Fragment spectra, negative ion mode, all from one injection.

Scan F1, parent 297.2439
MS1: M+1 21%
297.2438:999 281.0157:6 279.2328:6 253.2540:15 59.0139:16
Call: Ion C18H33O3-, likely [M-H]- of C18H34O3; structure open. Estimated probability 0.72. RT = 6.8 min Energy setting: 30.
Ranked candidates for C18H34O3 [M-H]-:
5-Ketostearic acid, CCCCCCCCCCCCCC(=O)CCCC(=O)O: 0.14
4-Oxooctadecanoic acid, CCCCCCCCCCCCCCC(=O)CCC(=O)O: 0.08
18-oxooctadecanoic acid, O=CCCCCCCCCCCCCCCCCC(=O)O: 0.08
17-Oxo-octadecanoic acid, CC(=O)CCCCCCCCCCCCCCCC(=O)O: 0.06
something else: 0.64
Peak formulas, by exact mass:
59.0139: C2H3O2-
253.2540: C17H33O- (CO2 lost)
279.2328: C18H31O2- (H2O lost)
297.2438: precursor

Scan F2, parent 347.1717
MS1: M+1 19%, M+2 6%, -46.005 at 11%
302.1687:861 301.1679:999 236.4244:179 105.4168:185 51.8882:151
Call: Ion formula probably C16H27O8-. A better scan would help confirm this. Much of the strong signal is not assigned to this ion. RT = 6.8 min Energy setting: 30.

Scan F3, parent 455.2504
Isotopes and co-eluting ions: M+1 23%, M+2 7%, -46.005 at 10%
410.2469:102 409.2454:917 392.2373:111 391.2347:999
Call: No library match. No formula scored well. Losses from the precursor: CH2O2 to 409.2454, CH2O2 + H2O to 391.2347. RT = 6.8 min Energy setting: 30.

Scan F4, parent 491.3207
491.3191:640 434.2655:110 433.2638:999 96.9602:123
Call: Ion formula probably C29H47O4S-. This ion alone may not settle the call. Much of the strong signal is not assigned to this ion. The spectrum may be mixed. RT = 6.8 min Energy setting: 30.

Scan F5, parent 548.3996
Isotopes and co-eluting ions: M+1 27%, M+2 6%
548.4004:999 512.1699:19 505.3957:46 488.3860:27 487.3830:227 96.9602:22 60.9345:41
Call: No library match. Formula candidates: C29H58NO6S- (score 0.27, explains 50%). RT = 6.9 min Energy setting: 30.

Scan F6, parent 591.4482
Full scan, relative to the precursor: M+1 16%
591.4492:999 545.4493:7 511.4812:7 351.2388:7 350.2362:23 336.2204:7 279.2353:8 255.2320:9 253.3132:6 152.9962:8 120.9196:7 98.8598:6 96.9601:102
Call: Ion formula probably C32H64NO6S-. The selected precursor is its M+1 isotope peak. Estimated probability 0.85. RT = 6.9 min Energy setting: 30.

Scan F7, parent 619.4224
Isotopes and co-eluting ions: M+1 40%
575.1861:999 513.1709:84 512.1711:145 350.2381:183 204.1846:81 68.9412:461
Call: Ion formula probably C36H59O8-. A better scan would help confirm this. Much of the strong signal is not assigned to this ion. RT = 6.9 min Energy setting: 30.

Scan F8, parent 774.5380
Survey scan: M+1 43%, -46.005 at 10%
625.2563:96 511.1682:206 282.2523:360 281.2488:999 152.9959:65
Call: The ion is C42H78O10P-. Likely class: Glycerophospholipids. The selected precursor is its M+1 isotope peak. Estimated probability 0.91. RT = 6.9 min Energy setting: 30.

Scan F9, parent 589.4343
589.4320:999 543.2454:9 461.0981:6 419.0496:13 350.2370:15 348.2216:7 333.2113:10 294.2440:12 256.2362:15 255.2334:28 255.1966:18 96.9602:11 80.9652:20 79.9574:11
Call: Ion C32H62NO6S-, likely [M-H]- of C32H63NO6S; structure open. The selected precursor is its M+1 isotope peak. Estimated probability 0.77. RT = 6.9 min Energy setting: 30.

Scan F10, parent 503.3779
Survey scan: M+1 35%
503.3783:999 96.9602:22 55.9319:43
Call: Ion formula probably C31H51O5-. A better scan would help confirm this. RT = 6.9 min Energy setting: 30.

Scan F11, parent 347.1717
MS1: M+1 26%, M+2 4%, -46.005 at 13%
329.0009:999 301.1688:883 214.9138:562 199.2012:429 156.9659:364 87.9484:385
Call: Ion formula probably C16H27O8-. A better scan would help confirm this. RT = 7.0 min Energy setting: 30.

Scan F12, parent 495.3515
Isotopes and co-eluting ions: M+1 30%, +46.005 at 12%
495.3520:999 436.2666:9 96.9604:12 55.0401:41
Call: Ion formula probably C29H51O4S-. RT = 7.0 min Energy setting: 30.

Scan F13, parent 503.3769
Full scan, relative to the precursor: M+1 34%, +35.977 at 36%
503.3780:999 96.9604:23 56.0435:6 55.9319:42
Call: Ion formula probably C31H51O5-. A better scan would help confirm this. RT = 7.0 min Energy setting: 30.

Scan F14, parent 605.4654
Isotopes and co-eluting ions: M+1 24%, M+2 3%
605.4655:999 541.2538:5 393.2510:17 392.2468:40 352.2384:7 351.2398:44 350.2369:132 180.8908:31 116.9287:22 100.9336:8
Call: Ion C33H66NO6S-, likely [M-H]- of C33H67NO6S; structure open. The selected precursor is its M+1 isotope peak. Estimated probability 0.75. RT = 7.0 min Energy setting: 30.

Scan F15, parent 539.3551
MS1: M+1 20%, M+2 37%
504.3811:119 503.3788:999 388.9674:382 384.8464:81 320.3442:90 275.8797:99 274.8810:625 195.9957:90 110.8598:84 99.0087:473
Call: Ion formula probably C31H52ClO5-. This ion alone may not settle the call. RT = 7.0 min Energy setting: 30.

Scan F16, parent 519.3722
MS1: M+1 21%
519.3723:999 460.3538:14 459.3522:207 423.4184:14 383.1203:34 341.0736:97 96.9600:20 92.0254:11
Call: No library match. No formula scored well. Losses from the precursor: C2H4O2 to 459.3522. RT = 7.0 min Energy setting: 30.

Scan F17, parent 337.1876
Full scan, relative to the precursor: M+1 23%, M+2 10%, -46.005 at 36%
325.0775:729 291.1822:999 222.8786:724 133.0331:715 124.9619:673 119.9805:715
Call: Ion formula probably C15H29O8-. Much of the strong signal is not assigned to this ion. RT = 7.0 min Energy setting: 30.

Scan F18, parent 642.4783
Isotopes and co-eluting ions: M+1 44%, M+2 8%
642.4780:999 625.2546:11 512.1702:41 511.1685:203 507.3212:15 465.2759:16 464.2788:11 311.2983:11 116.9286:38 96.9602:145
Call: Ion formula probably C36H68NO6S-. RT = 7.0 min Energy setting: 30.

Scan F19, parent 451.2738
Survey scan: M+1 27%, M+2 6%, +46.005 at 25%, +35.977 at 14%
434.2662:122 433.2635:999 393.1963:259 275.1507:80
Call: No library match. Formula candidates: C22H43O7S- (score 0.16, explains 67%). Losses from the precursor: H2O to 433.2635. RT = 7.0 min Energy setting: 30.

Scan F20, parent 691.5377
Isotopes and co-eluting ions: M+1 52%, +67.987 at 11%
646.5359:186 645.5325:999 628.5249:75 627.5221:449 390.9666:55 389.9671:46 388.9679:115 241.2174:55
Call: Reads as inorganic or metal-containing ion. Estimated probability 0.80. RT = 7.0 min Energy setting: 30.

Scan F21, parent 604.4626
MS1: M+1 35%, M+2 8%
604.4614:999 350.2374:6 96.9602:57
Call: Ion C33H66NO6S-, likely [M-H]- of C33H67NO6S; structure open. A better scan would help confirm this. Estimated probability 0.75. RT = 7.0 min Energy setting: 30.
Peak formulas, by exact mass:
96.9602: HO4S-
350.2374: C17H36NO4S-
604.4614: precursor

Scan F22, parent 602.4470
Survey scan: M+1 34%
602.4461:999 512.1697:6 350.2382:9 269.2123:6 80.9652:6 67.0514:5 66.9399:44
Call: Ion formula probably C33H64NO6S-. RT = 7.0 min Energy setting: 30.

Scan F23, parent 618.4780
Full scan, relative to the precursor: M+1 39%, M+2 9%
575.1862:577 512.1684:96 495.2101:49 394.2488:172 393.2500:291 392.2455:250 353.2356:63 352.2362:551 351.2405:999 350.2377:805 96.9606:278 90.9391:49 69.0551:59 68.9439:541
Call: Ion C34H68NO6S-, likely [M-H]- of C34H69NO6S; structure open. Much of the strong signal is not assigned to this ion. RT = 7.1 min Energy setting: 30.

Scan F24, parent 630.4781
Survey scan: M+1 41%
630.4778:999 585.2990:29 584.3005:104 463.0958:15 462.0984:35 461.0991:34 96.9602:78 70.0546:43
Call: Ion formula probably C35H68NO6S-. RT = 7.1 min Energy setting: 30.

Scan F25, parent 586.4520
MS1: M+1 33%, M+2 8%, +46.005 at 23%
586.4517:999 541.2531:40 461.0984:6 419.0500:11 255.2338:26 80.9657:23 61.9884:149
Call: Ion formula probably C33H64NO5S-. Estimated probability 0.86. RT = 7.1 min Energy setting: 30.
Peak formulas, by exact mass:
80.9657: HO3S-
255.2338: C16H31O2-
586.4517: precursor

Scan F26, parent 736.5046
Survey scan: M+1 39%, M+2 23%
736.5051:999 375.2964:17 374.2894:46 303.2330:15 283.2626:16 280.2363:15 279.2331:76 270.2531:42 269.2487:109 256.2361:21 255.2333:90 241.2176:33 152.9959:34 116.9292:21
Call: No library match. No formula scored well. RT = 7.1 min Energy setting: 30.

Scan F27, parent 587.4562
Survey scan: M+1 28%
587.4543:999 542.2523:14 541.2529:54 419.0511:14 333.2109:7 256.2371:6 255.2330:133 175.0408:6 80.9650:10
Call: Ion C33H64NO5S-, likely [M-H]- of C33H65NO5S; structure open. The selected precursor is its M+1 isotope peak. Estimated probability 0.70. RT = 7.1 min Energy setting: 30.

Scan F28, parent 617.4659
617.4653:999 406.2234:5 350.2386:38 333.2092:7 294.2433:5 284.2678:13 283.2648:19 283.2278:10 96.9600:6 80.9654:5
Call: Ion C34H66NO6S-, likely [M-H]- of C34H67NO6S; structure open. The selected precursor is its M+1 isotope peak. Estimated probability 0.78. RT = 7.2 min Energy setting: 30.

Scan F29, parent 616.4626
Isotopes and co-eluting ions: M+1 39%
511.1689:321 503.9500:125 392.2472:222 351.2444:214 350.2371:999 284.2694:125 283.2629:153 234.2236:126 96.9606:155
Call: Ion formula probably C34H66NO6S-. Likely class: Fatty Acyls. Estimated probability 0.68. RT = 7.2 min Energy setting: 30.
Ranked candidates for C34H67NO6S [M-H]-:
CC(C)CCCCCCCC=CCCC(O)CC(=O)NC(CS(=O)(=O)O)C(O)CCCCCCCCCCCC(C)C: 0.12
something else: 0.88
Peak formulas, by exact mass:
96.9606: HO4S-
234.2236: C16H28N-
350.2371: C17H36NO4S-
392.2472: C19H38NO5S-

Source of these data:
MS platform: Thermo Orbitrap Exploris 120
This injection: method: negative ion mode; strain: isolate ER1; group: thermophile; treatment: thermophilic isolate inoculated, 55 C for 48 hours; material: sterilized milk culture; chromatography: Reversed phase; ACQUITY UPLC HSS T3 (150 x 2.1mm,1.8um)
Data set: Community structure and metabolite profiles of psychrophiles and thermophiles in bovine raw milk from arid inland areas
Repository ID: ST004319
